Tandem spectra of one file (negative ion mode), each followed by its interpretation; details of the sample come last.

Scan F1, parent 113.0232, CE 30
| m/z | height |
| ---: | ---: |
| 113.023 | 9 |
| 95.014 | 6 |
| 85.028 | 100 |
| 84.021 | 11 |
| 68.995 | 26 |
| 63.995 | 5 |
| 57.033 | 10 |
Likely formula C5H6O3 ([M-H]-, ion C5H5O3-). The spectrum may be mixed. Elutes at 7.5 min.
Peak assignments: 57.033 C3H5O- (C2O2 lost) | 85.028 C4H5O2- (CO lost) | 95.014 C5H3O2- (H2O lost) | 113.023 C5H5O3- precursor
Chance of each structure for C5H6O3 [M-H]-: 0.39 CC1=C(O)C(=O)CO1 | 0.06 2-methyloxolane-3,4-dione, CC1OCC(=O)C1=O | 0.04 3-hydroxy-2H-pyran-5-one, O=C1C=C(O)COC1 | 0.51 none of these

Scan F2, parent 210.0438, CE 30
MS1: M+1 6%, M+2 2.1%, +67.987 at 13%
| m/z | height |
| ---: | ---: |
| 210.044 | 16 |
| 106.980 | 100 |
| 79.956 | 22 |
Likely formula C6H13NO5S ([M-H]-, ion C6H12NO5S-). Likely class: Organic sulfonic acids and derivatives. Elutes at 7.6 min.
Peak assignments: 106.980 C2H3O3S- | 210.044 C6H12NO5S- precursor
Chance of each structure for C6H13NO5S [M-H]-: 0.12 O=S(=O)(O)CC[N+]1([O-])CCOCC1 (in silico) | 0.03 CCON(CCS(=O)(=O)O)C(C)=O (in silico) | 0.85 none of these

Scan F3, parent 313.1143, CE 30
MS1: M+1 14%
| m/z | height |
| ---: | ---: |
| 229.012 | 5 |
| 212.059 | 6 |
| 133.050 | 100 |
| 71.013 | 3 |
Ion formula probably C11H21O10-. Elutes at 7.5 min.
Peak assignments: 133.050 C5H9O4-

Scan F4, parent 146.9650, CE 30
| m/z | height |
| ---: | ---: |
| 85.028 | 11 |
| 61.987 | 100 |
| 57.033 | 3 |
Reads as inorganic or metal-containing ion. This scan alone may not settle the call. Elutes at 7.4 min.

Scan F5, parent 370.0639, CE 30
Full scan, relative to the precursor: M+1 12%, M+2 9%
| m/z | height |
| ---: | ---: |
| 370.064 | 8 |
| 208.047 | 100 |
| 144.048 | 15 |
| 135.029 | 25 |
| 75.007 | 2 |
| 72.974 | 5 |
Tentative formulas, best first: C12H20NO8S2- (score 0.44, explains 96%). Elutes at 7.4 min.

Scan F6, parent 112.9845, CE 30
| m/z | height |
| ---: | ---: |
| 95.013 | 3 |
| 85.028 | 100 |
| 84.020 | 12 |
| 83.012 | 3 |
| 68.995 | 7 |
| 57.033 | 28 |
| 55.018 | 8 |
Ion formula C2F3O2-; adduct and structure open. Much of the strong signal is not assigned to this ion. The spectrum may be mixed. Elutes at 7.4 min.

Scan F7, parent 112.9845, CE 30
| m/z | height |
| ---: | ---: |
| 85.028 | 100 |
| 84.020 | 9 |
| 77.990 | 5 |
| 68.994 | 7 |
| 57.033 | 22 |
Ion formula C2F3O2-; adduct and structure open. Much of the strong signal is not assigned to this ion. The spectrum may be mixed. Elutes at 7.5 min.

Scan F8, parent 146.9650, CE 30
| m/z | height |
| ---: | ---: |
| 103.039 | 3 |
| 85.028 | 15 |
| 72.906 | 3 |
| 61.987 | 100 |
Reads as inorganic or metal-containing ion. This scan alone may not settle the call. Elutes at 7.3 min.

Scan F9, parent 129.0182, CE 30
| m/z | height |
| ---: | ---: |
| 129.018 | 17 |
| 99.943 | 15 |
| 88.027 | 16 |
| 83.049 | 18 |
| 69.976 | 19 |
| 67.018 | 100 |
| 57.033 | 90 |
Ion formula probably C5H5O4-. Possibly formed in the source. The spectrum may be mixed. Elutes at 7.5 min.
Peak assignments: 57.033 C3H5O- (C2O3 lost) | 67.018 C4H3O- (CH2O3 lost) | 129.018 C5H5O4- precursor

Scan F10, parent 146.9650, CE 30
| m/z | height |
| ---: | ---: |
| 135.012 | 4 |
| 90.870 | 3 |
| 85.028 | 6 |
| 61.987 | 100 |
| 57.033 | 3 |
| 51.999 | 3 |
Reads as inorganic or metal-containing ion. This scan alone may not settle the call. Elutes at 7.5 min.

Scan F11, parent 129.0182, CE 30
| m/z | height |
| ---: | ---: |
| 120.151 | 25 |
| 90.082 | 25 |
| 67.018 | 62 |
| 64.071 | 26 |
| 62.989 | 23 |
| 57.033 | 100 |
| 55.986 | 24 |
Ion formula probably C5H5O4-. The spectrum may be mixed. Elutes at 7.3 min.
Peak assignments: 57.033 C3H5O- (C2O3 lost) | 67.018 C4H3O- (CH2O3 lost)

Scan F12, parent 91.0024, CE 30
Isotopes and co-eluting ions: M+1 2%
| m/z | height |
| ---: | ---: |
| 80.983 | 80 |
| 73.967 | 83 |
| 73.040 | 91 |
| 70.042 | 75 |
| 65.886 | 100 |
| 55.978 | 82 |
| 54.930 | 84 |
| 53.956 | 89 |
Reads as inorganic or metal-containing ion. Elutes at 7.4 min.

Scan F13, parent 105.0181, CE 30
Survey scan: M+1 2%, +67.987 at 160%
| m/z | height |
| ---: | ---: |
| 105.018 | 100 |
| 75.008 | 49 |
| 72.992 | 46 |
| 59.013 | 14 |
Ion formula probably C3H5O4-. Elutes at 7.6 min.
Peak assignments: 59.013 C2H3O2- (CH2O2 lost) | 72.992 C2HO3- (CH4O lost) | 75.008 C2H3O3- (CH2O lost) | 105.018 C3H5O4- precursor

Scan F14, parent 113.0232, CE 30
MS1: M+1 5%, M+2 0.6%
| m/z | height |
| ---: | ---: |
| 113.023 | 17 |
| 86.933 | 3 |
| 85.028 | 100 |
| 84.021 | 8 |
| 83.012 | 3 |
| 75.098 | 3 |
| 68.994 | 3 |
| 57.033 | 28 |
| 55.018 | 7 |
Likely formula C5H6O3 ([M-H]-, ion C5H5O3-). Elutes at 7.4 min.
Peak assignments: 55.018 C3H3O- (C2H2O2 lost) | 57.033 C3H5O- (C2O2 lost) | 85.028 C4H5O2- (CO lost) | 113.023 C5H5O3- precursor
Chance of each structure for C5H6O3 [M-H]-: 0.39 CC1=C(O)C(=O)CO1 | 0.06 2-methyloxolane-3,4-dione, CC1OCC(=O)C1=O | 0.04 3-hydroxy-2H-pyran-5-one, O=C1C=C(O)COC1 | 0.51 none of these

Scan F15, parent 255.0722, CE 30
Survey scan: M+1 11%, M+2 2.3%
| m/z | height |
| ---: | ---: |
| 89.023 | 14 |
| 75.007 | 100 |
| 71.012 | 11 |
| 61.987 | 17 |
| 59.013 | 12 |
Ion formula probably C8H15O9-. Elutes at 7.3 min.
Peak assignments: 59.013 C2H3O2- | 71.012 C3H3O2- | 75.007 C2H3O3- | 89.023 C3H5O3-

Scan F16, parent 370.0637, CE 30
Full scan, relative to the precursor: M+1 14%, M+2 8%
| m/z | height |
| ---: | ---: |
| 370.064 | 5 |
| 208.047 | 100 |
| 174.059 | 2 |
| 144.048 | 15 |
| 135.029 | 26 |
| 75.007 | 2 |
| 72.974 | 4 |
Tentative formulas, best first: C12H20NO8S2- (score 0.49, explains 100%); C14H17N3O5PS- (score 0.12, explains 100%). Elutes at 7.5 min.

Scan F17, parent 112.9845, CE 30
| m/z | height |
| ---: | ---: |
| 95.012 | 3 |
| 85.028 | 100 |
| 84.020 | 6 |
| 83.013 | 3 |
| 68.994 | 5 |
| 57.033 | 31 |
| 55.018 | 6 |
Ion formula C2F3O2-; adduct and structure open. Much of the strong signal is not assigned to this ion. The spectrum may be mixed. Elutes at 7.4 min.

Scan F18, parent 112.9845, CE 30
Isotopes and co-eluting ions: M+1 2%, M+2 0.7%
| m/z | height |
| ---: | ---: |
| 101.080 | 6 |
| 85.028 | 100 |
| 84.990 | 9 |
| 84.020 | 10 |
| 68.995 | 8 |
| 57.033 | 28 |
Ion formula C2F3O2-; adduct and structure open. Much of the strong signal is not assigned to this ion. Elutes at 7.6 min.

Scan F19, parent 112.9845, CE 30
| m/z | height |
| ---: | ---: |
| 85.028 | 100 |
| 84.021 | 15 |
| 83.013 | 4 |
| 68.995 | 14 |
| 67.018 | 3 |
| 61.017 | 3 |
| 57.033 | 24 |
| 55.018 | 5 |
Ion formula C2F3O2-; adduct and structure open. Much of the strong signal is not assigned to this ion. The spectrum may be mixed. Elutes at 7.3 min.

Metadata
Organism or sample type: Arabidopsis thaliana
Instrument: Thermo Q Exactive HF hybrid Orbitrap
Preparation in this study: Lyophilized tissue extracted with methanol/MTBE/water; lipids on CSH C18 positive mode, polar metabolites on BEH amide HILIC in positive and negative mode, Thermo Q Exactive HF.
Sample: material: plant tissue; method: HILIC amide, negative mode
Title: Arabidopsis Nit1 knockout metabolomics
Accession: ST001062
